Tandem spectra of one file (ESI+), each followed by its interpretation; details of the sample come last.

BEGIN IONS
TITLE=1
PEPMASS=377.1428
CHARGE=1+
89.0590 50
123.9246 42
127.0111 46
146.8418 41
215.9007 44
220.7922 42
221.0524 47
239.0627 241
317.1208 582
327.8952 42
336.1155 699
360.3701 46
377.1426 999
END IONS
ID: Precursor loses C2H4O2 to 317.1208. It comes off at 4.7 min. Collision energy 35.

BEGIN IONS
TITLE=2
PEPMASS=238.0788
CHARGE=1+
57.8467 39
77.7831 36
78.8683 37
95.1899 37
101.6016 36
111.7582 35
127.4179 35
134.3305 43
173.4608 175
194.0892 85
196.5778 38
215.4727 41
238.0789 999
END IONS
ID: Ion formula probably C8H13N3NaO4+. This scan alone may not settle the call. It comes off at 4.8 min. Collision energy 35.

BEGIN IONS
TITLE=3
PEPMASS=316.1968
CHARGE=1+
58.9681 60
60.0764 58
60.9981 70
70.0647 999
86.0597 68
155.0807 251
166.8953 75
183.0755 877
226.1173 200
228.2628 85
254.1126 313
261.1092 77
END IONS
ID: Unknown. It comes off at 4.8 min. Collision energy 35.

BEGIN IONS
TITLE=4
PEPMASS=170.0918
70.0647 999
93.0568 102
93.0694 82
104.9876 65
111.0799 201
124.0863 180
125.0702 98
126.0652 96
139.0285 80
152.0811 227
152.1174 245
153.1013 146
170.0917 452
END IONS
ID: C7H12N3O2+; most likely C7H11N3O2 as [M+H]+. No structure assigned. The spectrum may be mixed. It comes off at 4.7 min. Collision energy 35.
Peak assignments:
  m/z 170.0917 C7H12N3O2+ precursor
  m/z 152.0811 C7H10N3O+ loss of H2O
  m/z 126.0652 C5H8N3O+ loss of C2H4O
  m/z 125.0702 C6H9N2O+ loss of CH3NO
  m/z 124.0863 C6H10N3+ loss of CH2O2
  m/z 93.0568 C6H7N+•
  m/z 70.0647 C4H8N+

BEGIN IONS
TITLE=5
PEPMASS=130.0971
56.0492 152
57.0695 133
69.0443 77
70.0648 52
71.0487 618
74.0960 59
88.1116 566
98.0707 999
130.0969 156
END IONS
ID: C5H12N3O+; most likely C5H11N3O as [M+H]+. No structure assigned. The spectrum may be mixed. It comes off at 4.8 min. Collision energy 35.
Chance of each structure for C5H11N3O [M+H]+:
  5-(methoxymethyl)-4,5-dihydro-1H-imidazol-2-amine, COCC1CN=C(N)N1 13%
  1-azido-4-methoxybutane, COCCCCN=[N+]=[N-] 7%
  something else 80%
Peak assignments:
  m/z 130.0969 C5H12N3O+ precursor
  m/z 98.0707 C4H8N3+ loss of CH4O
  m/z 74.0960 C4H12N+ loss of CN2O
  m/z 71.0487 C4H7O+ loss of CH5N3
  m/z 70.0648 C4H8N+ loss of CH4N2O
  m/z 69.0443 C3H5N2+ loss of C2H7NO
  m/z 57.0695 C4H9+ loss of CH3N3O
  m/z 56.0492 C3H6N+ loss of C2H6N2O

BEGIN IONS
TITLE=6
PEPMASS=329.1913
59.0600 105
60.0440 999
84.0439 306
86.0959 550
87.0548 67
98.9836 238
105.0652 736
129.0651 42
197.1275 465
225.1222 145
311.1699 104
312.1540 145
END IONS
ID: Not annotated. The spectrum may be mixed. It comes off at 4.8 min. Collision energy 35.

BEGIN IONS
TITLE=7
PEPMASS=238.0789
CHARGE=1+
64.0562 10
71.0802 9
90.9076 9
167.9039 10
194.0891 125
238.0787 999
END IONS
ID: Ion formula probably C8H13N3NaO4+. It comes off at 4.7 min. Collision energy 35.
Peak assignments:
  m/z 238.0787 C8H13N3NaO4+ precursor
  m/z 194.0891 C7H13N3NaO2+ loss of CO2

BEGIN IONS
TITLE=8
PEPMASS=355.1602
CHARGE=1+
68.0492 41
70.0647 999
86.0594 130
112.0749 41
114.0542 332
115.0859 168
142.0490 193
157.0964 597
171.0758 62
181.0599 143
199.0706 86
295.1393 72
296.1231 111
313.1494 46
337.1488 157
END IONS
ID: Ion formula probably C15H23N4O6+. It comes off at 4.7 min. Collision energy 35.
Peak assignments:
  m/z 337.1488 C15H21N4O5+ loss of H2O
  m/z 313.1494 C13H21N4O5+ loss of C2H2O
  m/z 296.1231 C13H18N3O5+ loss of C2H5NO
  m/z 295.1393 C13H19N4O4+ loss of C2H4O2
  m/z 199.0706 C8H11N2O4+
  m/z 181.0599 C8H9N2O3+
  m/z 171.0758 C7H11N2O3+
  m/z 157.0964 C7H13N2O2+
  m/z 142.0490 C6H8NO3+
  m/z 115.0859 C5H11N2O+
  m/z 114.0542 C5H8NO2+
  m/z 112.0749 C6H10NO+
  m/z 86.0594 C4H8NO+
  m/z 70.0647 C4H8N+
  m/z 68.0492 C4H6N+

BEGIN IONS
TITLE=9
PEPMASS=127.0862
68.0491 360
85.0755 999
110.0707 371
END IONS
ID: C6H11N2O+; most likely C6H10N2O as [M+H]+. No structure assigned. The spectrum may be mixed. It comes off at 4.7 min. Collision energy 35.
Peak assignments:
  m/z 85.0755 C4H9N2+ loss of C2H2O
  m/z 68.0491 C4H6N+ loss of C2H5NO

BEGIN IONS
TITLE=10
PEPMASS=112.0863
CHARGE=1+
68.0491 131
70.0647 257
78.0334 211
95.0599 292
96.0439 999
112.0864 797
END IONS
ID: C5H10N3+; most likely C5H9N3 as [M+H]+. No structure assigned. It comes off at 4.8 min. Collision energy 35.

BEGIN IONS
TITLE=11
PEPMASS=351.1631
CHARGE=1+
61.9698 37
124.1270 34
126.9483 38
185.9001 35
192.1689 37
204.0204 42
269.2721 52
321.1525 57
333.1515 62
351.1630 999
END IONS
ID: Ion formula C14H24N4NaO5+; adduct and structure open. Another ion of the same compound would help confirm this. It comes off at 4.8 min. Collision energy 35.

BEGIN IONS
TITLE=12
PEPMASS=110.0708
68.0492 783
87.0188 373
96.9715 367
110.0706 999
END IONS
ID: C5H8N3+; most likely C5H7N3 as [M+H]+. No structure assigned. It comes off at 4.7 min. Collision energy 35.
Chance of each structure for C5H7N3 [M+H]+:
  2-amino-4-methylpyrimidine, Cc1ccnc(N)n1 15%
  something else 85%
Peak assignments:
  m/z 110.0706 C5H8N3+ precursor
  m/z 68.0492 C4H6N+ loss of CH2N2

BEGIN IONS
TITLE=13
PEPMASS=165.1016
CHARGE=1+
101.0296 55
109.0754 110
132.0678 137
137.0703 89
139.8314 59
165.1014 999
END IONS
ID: C9H13N2O+; most likely C9H12N2O as [M+H]+. No structure assigned. It comes off at 4.7 min. Collision energy 35.
Chance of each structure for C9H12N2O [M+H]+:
  Cc1c(N)c2c([nH]c1=O)CCC2 7%
  Cc1cnc(C2OC2C)c(C)n1 (in silico) 4%
  something else 89%
Peak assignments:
  m/z 165.1014 C9H13N2O+ precursor
  m/z 137.0703 C7H9N2O+ loss of C2H4
  m/z 132.0678 C8H8N2+•
  m/z 109.0754 C6H9N2+ loss of C3H4O

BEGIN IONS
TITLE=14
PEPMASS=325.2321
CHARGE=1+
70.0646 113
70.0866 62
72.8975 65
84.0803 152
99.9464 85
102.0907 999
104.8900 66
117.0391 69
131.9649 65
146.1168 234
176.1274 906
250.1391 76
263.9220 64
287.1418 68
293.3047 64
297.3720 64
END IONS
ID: Tentative formulas, best first: C14H33N2O6+ (57% of fragment height). It comes off at 4.8 min. Collision energy 35.

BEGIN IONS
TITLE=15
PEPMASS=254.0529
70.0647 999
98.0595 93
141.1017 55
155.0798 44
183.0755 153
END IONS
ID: C8H13KN3O4+; most likely C8H13N3O4 as [M+K]+. No structure assigned. Another ion of the same compound would help confirm this. It comes off at 4.7 min. Collision energy 35.
Peak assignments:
  m/z 183.0755 C8H11N2O3+ loss of H2KNO
  m/z 155.0798 C7H11N2O2+ loss of CH2KNO2
  m/z 141.1017 C7H13N2O+
  m/z 98.0595 C5H8NO+
  m/z 70.0647 C4H8N+

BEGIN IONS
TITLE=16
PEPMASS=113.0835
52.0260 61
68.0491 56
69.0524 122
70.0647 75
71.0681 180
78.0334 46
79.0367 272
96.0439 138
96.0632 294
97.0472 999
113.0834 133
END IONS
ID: Unassigned. The spectrum may be mixed. It comes off at 4.8 min. Collision energy 35.

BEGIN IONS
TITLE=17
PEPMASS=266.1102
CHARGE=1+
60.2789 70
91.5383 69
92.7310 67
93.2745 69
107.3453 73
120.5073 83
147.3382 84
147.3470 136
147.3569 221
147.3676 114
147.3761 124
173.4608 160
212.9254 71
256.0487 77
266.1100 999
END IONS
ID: Ion formula C10H17N3NaO4+; adduct and structure open. Another ion of the same compound would help confirm this. It comes off at 4.8 min. Collision energy 35.

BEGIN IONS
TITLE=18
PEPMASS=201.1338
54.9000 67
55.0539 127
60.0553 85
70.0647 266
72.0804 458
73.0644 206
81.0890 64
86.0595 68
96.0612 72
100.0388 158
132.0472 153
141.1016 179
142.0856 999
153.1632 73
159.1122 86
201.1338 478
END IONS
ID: C8H17N4O2+; most likely C8H16N4O2 as [M+H]+. No structure assigned. It comes off at 4.7 min. Collision energy 35.
Chance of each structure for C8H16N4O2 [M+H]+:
  CC(=O)C(=O)NCCCCNC(=N)N (in silico) 19%
  N=C(N)NCCCCNC(=O)C=CO (in silico) 3%
  something else 78%
Peak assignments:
  m/z 201.1338 C8H17N4O2+ precursor
  m/z 159.1122 C7H15N2O2+ loss of CH2N2
  m/z 142.0856 C7H12NO2+ loss of CH5N3
  m/z 141.1016 C7H13N2O+ loss of CH4N2O
  m/z 100.0388 C4H6NO2+
  m/z 86.0595 C4H8NO+
  m/z 73.0644 C4H9O+
  m/z 72.0804 C4H10N+
  m/z 70.0647 C4H8N+
  m/z 55.0539 C4H7+

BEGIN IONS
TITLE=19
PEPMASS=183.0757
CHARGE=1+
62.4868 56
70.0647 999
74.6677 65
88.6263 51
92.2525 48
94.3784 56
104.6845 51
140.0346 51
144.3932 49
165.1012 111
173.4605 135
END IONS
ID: C8H11N2O3+; most likely C8H10N2O3 as [M+H]+. No structure assigned. It comes off at 4.7 min. Collision energy 35.
Peak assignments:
  m/z 70.0647 C4H8N+

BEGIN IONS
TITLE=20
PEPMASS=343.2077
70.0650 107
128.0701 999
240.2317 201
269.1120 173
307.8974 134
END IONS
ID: No confident match or formula. The spectrum may be mixed. It comes off at 4.7 min. Collision energy 35.

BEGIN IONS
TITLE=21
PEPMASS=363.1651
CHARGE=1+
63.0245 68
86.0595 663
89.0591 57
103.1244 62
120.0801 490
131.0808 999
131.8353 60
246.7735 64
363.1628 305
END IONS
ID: C17H23N4O5+; most likely C17H22N4O5 as [M+H]+. No structure assigned. It comes off at 4.7 min. Collision energy 35.
Chance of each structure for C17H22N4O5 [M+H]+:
  NC(=O)C1CC(O)CN1C(=O)C(Cc1ccccc1)NC(=O)CNC=O (in silico) 14%
  something else 86%
Peak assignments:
  m/z 363.1628 C17H23N4O5+ precursor
  m/z 131.0808 C5H11N2O2+
  m/z 120.0801 C8H10N+
  m/z 86.0595 C4H8NO+

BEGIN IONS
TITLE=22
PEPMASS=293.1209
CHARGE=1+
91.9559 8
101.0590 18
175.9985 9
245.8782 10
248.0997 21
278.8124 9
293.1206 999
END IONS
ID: Ion formula probably C11H18N4NaO4+. This scan alone may not settle the call. It comes off at 4.7 min. Collision energy 35.
Peak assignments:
  m/z 293.1206 C11H18N4NaO4+ precursor
  m/z 248.0997 C10H15N3NaO3+ loss of CH3NO
  m/z 101.0590 C5H9O2+

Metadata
Sample origin: Homo sapiens
MS platform: Obitrap ID-X Tribrid
Method: HILIC, positive ESI, metabolomics
Decomposition stage: Skeletonised
Time: 834 days post-mortem
Material: tibial bone
Clinical group: deceased body donor
Project: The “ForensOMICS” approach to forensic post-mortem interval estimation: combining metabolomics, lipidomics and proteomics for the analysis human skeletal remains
